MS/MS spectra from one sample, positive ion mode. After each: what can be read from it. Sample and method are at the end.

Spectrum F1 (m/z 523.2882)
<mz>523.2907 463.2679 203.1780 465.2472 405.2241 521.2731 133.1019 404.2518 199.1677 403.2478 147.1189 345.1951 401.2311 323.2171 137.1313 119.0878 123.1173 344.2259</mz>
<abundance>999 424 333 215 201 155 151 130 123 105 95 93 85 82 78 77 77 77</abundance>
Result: Precursor loses C2H4O2 to 463.2679. Low-mass fragments fit 123.1173 C9H15+. No confident formula. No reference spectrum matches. Retention time: 5.8 min.

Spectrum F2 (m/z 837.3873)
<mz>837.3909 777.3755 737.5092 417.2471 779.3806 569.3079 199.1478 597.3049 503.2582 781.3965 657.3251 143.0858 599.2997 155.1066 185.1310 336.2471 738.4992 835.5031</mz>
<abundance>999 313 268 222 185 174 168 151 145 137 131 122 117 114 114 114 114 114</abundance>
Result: Precursor loses C6H12O6 to 657.3251. Low-mass fragments fit 155.1066 C9H15O2+, 143.0858 C11H11+. No confident formula. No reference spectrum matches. Retention time: 5.8 min.

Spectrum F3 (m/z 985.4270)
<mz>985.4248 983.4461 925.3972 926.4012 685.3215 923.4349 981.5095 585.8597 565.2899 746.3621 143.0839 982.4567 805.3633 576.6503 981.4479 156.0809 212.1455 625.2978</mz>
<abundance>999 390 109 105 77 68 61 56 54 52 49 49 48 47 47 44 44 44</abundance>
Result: Precursor loses C6H12O6 to 805.3633. Low-mass fragments fit 156.0809 C11H10N+. No confident formula. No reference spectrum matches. Retention time: 5.8 min.

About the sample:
Organism: Homo sapiens
MS platform: maXis
Study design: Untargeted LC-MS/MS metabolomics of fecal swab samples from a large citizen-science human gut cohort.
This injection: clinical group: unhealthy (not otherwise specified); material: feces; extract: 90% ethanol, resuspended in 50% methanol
Data set: AmericanGut3K dataset
